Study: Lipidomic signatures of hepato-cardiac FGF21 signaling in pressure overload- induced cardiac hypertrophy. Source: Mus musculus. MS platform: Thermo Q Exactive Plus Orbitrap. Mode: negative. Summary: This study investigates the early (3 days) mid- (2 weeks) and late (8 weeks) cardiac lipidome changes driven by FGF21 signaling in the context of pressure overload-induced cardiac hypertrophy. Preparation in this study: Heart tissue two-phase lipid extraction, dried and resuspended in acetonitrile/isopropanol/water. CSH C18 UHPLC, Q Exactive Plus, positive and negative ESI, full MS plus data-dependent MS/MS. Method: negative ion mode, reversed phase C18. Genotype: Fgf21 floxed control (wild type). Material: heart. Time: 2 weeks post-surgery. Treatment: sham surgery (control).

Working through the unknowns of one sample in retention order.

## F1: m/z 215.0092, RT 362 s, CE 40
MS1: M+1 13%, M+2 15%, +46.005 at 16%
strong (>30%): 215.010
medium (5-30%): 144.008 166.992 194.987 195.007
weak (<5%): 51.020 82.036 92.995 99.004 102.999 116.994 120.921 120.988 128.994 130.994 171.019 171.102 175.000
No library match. No formula scored well. Neutral losses: CO2 to 171.019.

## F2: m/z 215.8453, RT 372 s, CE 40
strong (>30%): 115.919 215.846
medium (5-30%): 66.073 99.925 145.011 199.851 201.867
Reads as inorganic or metal-containing ion.

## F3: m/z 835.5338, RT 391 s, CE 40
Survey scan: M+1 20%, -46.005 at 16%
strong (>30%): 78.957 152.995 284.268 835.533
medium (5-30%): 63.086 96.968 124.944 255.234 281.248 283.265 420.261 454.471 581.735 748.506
Tentative composition C46H77NO10P-. What was isolated is the M+1 isotope of that ion.

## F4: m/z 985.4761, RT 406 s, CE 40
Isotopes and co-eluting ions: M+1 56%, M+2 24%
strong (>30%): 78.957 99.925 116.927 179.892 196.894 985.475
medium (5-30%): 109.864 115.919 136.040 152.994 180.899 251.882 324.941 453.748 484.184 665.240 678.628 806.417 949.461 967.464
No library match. No formula scored well. Neutral losses: H2O to 967.464.

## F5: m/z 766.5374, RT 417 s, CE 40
strong (>30%): 255.233 [C16H31O2-] 303.233 [C20H31O2-]
medium (5-30%): 78.957 259.243 [C19H31-] 480.310 [C23H47NO7P-] 766.538 [C43H77NO8P- (precursor)]
weak (<5%): 59.012 256.237
[M-H]- of C43H78NO8P; a weak lead is CCC=CCC=CCC=CCC=CCCCCCCC(=O)OCC(COP(=O)(O)OCCN(C)C)OC(=O)CCCCCCCCCCCCCCC or something close to it. Likely class: Glycerophospholipids. The spectrum may be mixed.
Chance of each structure for C43H78NO8P [M-H]-: CCCCCC=CCC=CCC=CCC=CCCCC(=O)OC(COC(=O)CCCCCCCCCCCCCCC)COP(=O)(O)OCCN(C)C (0.17) | CCC=CCC=CCC=CCC=CCCCCCCC(=O)OCC(COP(=O)(O)OCCN(C)C)OC(=O)CCCCCCCCCCCCCCC (0.06) | none of these (0.77)

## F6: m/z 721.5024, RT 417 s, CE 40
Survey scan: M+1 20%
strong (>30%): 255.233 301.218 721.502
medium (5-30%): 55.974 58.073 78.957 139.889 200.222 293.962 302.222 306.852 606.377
Lipid PE O-36:6 (C41H72NO7P, [M-H]-); chains and positions are not fixed. What was isolated is the M+1 isotope of that ion.

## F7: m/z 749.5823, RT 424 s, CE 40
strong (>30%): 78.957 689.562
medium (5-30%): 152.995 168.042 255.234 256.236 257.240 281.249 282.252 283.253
Likely formula C39H81N2O6P ([M+HCOO]-, ion C40H82N2O8P-). The spectrum may be mixed.

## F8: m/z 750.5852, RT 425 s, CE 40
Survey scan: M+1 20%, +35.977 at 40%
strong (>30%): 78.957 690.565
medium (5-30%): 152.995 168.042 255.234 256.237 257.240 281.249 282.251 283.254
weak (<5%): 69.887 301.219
Tentative composition C40H82N2O8P-. What was isolated is the M+1 isotope of that ion.

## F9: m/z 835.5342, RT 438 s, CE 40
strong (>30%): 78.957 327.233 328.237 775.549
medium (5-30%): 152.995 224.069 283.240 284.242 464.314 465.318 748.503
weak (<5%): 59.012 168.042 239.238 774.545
Composition C46H77NO10P-; not identified further. What was isolated is the M+1 isotope of that ion. The spectrum may be mixed.

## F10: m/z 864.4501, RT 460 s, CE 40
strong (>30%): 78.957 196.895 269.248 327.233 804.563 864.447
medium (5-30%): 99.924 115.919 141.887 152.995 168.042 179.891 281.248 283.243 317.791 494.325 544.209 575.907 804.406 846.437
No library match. No formula scored well. The spectrum may be mixed.

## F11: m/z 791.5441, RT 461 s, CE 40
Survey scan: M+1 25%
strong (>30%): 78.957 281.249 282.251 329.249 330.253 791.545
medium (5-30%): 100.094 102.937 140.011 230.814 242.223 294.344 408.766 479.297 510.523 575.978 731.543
Tentative composition C42H80O11P-.

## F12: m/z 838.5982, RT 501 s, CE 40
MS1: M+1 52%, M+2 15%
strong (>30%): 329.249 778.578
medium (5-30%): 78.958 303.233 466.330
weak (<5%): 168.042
Composition C47H85NO9P-; not identified further.

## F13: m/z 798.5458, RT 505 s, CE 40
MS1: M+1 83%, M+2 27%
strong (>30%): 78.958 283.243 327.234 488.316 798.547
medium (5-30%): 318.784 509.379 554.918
Composition C47H77NO7P-; not identified further.

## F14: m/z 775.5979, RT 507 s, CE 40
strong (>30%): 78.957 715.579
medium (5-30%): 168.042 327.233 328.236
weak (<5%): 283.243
Composition C42H84N2O8P-; not identified further. The spectrum may be mixed.

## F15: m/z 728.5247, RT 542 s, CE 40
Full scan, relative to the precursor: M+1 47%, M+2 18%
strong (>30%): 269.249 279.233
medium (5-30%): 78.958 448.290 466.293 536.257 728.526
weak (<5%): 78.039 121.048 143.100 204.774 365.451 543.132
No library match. Formula candidates: C40H75NO8P- (44% of fragment height). If right, neutral C40H76NO8P, [M-H]-. Assuming C40H75NO8P-: fragment formulas: 466.293 C22H45NO7P-, 279.233 C18H31O2-, 269.249 C17H33O2-.

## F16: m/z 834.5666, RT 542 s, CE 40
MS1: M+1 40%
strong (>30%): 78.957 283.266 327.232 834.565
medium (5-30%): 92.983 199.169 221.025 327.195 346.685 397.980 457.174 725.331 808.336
Tentative composition C47H81NO9P-.
